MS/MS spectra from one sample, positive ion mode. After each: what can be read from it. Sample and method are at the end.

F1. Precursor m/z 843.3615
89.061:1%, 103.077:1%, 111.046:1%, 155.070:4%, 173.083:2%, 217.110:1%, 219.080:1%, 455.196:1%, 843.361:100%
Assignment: C38H60NaO19+; most likely C38H60O19 as [M+Na]+. No structure assigned. This ion alone may not settle the call. Confidence 0.83. RT 5.7 min.
Assigned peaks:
  89.061 = C4H9O2+
  103.077 = C5H11O2+
  111.046 = C6H7O2+
  843.361 = C38H60NaO19+ (precursor)

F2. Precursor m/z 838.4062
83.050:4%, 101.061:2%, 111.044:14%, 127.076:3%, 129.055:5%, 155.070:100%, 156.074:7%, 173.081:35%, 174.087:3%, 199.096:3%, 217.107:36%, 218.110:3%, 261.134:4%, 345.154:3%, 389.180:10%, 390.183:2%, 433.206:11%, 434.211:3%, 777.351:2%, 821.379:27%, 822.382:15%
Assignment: C38H64NO19+; most likely C38H60O19 as [M+NH4]+. No structure assigned. Confidence 0.89. RT 5.7 min.
Assigned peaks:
  83.050 = C5H7O+
  111.044 = C6H7O2+
  129.055 = C6H9O3+
  217.107 = C10H17O5+
  389.180 = C18H29O9+
  821.379 = C38H61O19+ (NH3 lost)
  822.382 = C37H60NO19+ (CH4 lost)

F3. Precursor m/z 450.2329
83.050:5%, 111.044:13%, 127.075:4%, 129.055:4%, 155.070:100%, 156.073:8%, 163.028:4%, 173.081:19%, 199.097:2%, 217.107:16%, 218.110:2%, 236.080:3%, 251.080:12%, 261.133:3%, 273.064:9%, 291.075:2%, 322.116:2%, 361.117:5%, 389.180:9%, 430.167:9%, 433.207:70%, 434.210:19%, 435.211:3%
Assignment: [M+NH4]+ of C20H32O10, probably 1,4,7,14,17,20-hexaoxacyclohexacosane-8,13,21,26-tetrone, O=C1CCCCC(=O)OCCOCCOC(=O)CCCCC(=O)OCCOCCO1. Likely class: Carboxylic acids and derivatives. Confidence 0.73. RT 5.7 min.
Assigned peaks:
  83.050 = C5H7O+
  111.044 = C6H7O2+
  129.055 = C6H9O3+
  217.107 = C10H17O5+
  389.180 = C18H29O9+ (C2H7NO lost)
  433.207 = C20H33O10+ (NH3 lost)
Structure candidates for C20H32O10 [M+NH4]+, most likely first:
  73% 1,4,7,14,17,20-hexaoxacyclohexacosane-8,13,21,26-tetrone, O=C1CCCCC(=O)OCCOCCOC(=O)CCCCC(=O)OCCOCCO1
  27% other

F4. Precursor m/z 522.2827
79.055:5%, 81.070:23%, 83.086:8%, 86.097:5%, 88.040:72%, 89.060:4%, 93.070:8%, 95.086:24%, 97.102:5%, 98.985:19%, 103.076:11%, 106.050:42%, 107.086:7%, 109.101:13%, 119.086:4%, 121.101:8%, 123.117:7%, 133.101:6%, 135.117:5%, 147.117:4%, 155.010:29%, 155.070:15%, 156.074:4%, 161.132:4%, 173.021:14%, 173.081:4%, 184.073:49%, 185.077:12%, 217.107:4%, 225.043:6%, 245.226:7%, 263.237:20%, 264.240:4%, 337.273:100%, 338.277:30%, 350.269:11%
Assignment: Likely the lipid LPS 18:2 (C24H44NO9P, [M+H]+). Confidence 0.78. RT 5.7 min.
Assigned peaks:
  79.055 = C6H7+
  81.070 = C6H9+
  83.086 = C6H11+
  86.097 = C5H12N+
  88.040 = C3H6NO2+
  93.070 = C7H9+
  95.086 = C7H11+
  97.102 = C7H13+
  98.985 = H4O4P+
  103.076 = C5H11O2+
  106.050 = C3H8NO3+
  107.086 = C8H11+
  109.101 = C8H13+
  119.086 = C9H11+
  121.101 = C9H13+
  123.117 = C9H15+
  135.117 = C10H15+
  147.117 = C11H15+
  155.010 = C3H8O5P+
  173.021 = C3H10O6P+
  184.073 = C5H15NO4P+
  245.226 = C18H29+
  263.237 = C18H31O+
  337.273 = C21H37O3+
  350.269 = C21H36NO3+

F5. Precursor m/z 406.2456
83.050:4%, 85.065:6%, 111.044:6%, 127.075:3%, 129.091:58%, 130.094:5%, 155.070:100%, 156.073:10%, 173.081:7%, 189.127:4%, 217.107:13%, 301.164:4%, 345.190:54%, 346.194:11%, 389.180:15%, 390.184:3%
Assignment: Candidate ion formulas, none certain: C19H36NO8+ 0.19. RT 5.7 min.

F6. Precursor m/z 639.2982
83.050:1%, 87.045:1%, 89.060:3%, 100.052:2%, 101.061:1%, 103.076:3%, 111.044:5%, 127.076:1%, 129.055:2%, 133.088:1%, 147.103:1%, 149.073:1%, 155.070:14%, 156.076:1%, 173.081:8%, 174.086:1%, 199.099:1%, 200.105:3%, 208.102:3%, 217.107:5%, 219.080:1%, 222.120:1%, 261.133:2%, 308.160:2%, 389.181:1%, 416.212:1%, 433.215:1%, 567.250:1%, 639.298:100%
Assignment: Small ions: 101.061 C5H9O2+, 89.060 C4H9O2+, 87.045 C4H7O2+. RT 5.7 min.

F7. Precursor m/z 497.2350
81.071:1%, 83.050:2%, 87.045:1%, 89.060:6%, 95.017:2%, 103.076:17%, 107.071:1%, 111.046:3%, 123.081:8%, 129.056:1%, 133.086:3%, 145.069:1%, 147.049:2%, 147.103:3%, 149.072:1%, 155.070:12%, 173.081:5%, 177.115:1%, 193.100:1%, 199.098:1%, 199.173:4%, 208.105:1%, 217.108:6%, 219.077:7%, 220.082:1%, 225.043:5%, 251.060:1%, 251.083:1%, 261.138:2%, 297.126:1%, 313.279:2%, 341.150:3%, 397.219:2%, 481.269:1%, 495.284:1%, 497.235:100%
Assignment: Best ion formula, uncertain: C20H37N2O12+. This spectrum alone may not be enough to confirm it. Confidence 0.67. RT 5.8 min.
Assigned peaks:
  83.050 = C5H7O+
  87.045 = C4H7O2+
  89.060 = C4H9O2+
  103.076 = C5H11O2+
  111.046 = C6H7O2+
  123.081 = C8H11O+
  129.056 = C6H9O3+
  147.103 = C7H15O3+
  149.072 = C8H9N2O+
  193.100 = C15H13+
  199.098 = C10H15O4+
  217.108 = C10H17O5+
  219.077 = C11H11N2O3+
  251.083 = C15H11N2O2+
  261.138 = C18H17N2+
  397.219 = C16H33N2O9+
  497.235 = C20H37N2O12+ (precursor)

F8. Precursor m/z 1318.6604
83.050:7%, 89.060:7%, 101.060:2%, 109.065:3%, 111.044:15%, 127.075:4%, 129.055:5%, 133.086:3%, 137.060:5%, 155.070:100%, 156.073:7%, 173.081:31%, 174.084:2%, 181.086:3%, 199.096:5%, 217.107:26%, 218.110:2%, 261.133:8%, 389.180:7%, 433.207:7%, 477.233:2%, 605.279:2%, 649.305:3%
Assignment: Best ion formula, uncertain: C60H104NO30+. This ion alone may not settle the call. Confidence 0.73. RT 5.9 min.
Assigned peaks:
  83.050 = C5H7O+
  89.060 = C4H9O2+
  111.044 = C6H7O2+
  127.075 = C7H11O2+
  129.055 = C6H9O3+
  137.060 = C8H9O2+
  199.096 = C10H15O4+
  217.107 = C10H17O5+
  261.133 = C12H21O6+
  389.180 = C18H29O9+

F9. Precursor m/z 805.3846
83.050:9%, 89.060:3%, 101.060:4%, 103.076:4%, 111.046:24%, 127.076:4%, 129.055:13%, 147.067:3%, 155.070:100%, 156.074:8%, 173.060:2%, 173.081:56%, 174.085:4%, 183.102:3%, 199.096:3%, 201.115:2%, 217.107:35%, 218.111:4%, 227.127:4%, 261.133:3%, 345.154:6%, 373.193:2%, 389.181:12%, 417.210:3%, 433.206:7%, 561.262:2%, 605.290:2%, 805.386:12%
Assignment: C38H61O18+; most likely C38H60O18 as [M+H]+. No structure assigned. Confidence 0.71. RT 5.9 min.
Assigned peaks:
  83.050 = C5H7O+
  101.060 = C5H9O2+
  103.076 = C5H11O2+
  111.046 = C6H7O2+
  129.055 = C6H9O3+
  217.107 = C10H17O5+
  227.127 = C12H19O4+
  345.154 = C16H25O8+
  389.181 = C18H29O9+
  805.386 = C38H61O18+ (precursor)

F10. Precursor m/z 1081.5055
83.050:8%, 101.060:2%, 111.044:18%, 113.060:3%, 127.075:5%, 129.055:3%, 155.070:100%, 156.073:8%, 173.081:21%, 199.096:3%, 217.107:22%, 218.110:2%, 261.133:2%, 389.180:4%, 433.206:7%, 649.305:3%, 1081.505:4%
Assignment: Best ion formula, uncertain: C50H81O25+. Confidence 0.56. RT 5.9 min.
Assigned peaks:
  83.050 = C5H7O+
  111.044 = C6H7O2+
  127.075 = C7H11O2+
  217.107 = C10H17O5+
  389.180 = C18H29O9+
  1081.505 = C50H81O25+ (precursor)

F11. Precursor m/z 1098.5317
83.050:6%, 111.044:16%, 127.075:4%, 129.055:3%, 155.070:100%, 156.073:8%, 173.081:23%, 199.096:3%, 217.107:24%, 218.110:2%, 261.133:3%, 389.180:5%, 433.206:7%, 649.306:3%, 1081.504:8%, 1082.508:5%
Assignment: C50H84NO25+; most likely C50H80O25 as [M+NH4]+. No structure assigned. Confidence 0.75. RT 5.9 min.
Assigned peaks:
  83.050 = C5H7O+
  111.044 = C6H7O2+
  127.075 = C7H11O2+
  217.107 = C10H17O5+
  1081.504 = C50H81O25+ (NH3 lost)
  1082.508 = C49H80NO25+ (CH4 lost)

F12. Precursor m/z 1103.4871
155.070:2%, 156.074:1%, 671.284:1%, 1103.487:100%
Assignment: Best ion formula, uncertain: C52H79O25+. This scan alone may not settle the call. Confidence 0.74. RT 5.9 min.
Assigned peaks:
  671.284 = C28H47O18+
  1103.487 = C52H79O25+ (precursor)
Structure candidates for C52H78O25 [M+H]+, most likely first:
  11% COCC1OC(OC2C(COCc3ccccc3)OC(C)C(OC)C2OC)C(OC)C(OC)C1OC1OC(CO)C(OC2OC(CO)C(OC3OC4COC(c5ccccc5)OC4C(O)C3O)C(O)C2O)C(OC)C1OC
  89% other

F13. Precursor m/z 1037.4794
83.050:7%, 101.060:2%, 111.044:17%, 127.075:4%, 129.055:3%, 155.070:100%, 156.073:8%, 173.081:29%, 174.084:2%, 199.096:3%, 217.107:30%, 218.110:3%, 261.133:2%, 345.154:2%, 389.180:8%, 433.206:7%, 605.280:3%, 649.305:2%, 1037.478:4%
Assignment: Best ion formula, uncertain: C48H77O24+. Confidence 0.85. RT 5.9 min.
Assigned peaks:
  83.050 = C5H7O+
  111.044 = C6H7O2+
  127.075 = C7H11O2+
  217.107 = C10H17O5+
  1037.478 = C48H77O24+ (precursor)

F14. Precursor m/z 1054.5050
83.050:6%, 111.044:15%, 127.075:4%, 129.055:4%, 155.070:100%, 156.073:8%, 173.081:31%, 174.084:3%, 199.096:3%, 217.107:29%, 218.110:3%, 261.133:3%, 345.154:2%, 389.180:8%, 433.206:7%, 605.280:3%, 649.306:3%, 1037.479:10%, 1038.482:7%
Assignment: Best ion formula, uncertain: C48H80NO24+. Confidence 0.69. RT 5.9 min.
Assigned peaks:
  83.050 = C5H7O+
  111.044 = C6H7O2+
  217.107 = C10H17O5+
  389.180 = C18H29O9+
  1037.479 = C48H77O24+ (NH3 lost)
  1038.482 = C47H76NO24+ (CH4 lost)

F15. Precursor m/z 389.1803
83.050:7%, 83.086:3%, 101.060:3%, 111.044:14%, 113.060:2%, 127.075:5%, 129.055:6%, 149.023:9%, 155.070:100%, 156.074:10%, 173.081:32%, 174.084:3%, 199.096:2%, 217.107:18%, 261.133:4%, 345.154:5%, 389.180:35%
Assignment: [M+H]+ of C18H28O9; best candidate, uncertain: 1,4,7,14,17-pentaoxacyclotricosane-8,13,18,23-tetrone, O=C1CCCCC(=O)OCCOC(=O)CCCCC(=O)OCCOCCO1. Confidence 0.65. RT 5.9 min.
Assigned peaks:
  83.050 = C5H7O+
  111.044 = C6H7O2+
  127.075 = C7H11O2+
  129.055 = C6H9O3+
  149.023 = C8H5O3+
  217.107 = C10H17O5+
  261.133 = C12H21O6+
  345.154 = C16H25O8+ (C2H4O lost)
  389.180 = C18H29O9+ (precursor)
Structure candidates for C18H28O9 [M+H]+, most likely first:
  65% 1,4,7,14,17-pentaoxacyclotricosane-8,13,18,23-tetrone, O=C1CCCCC(=O)OCCOC(=O)CCCCC(=O)OCCOCCO1
  35% other

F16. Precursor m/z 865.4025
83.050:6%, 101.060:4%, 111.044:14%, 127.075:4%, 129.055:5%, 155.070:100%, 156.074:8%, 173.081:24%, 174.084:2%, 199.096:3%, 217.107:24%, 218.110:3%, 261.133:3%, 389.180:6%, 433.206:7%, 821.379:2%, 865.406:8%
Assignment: Best ion formula, uncertain: C40H65O20+. Confidence 0.81. RT 5.9 min.
Assigned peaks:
  83.050 = C5H7O+
  111.044 = C6H7O2+
  127.075 = C7H11O2+
  129.055 = C6H9O3+
  217.107 = C10H17O5+
  389.180 = C18H29O9+
  865.406 = C40H65O20+ (precursor)

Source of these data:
Organism or sample type: Homo sapiens
Acquired on: Q Exactive
Study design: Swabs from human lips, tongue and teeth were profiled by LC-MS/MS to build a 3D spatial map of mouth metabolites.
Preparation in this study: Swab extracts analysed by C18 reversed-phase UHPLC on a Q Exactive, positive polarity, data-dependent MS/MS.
Method: C18 RP-UHPLC, Q Exactive, positive mode
Material: mouth swab
Dataset: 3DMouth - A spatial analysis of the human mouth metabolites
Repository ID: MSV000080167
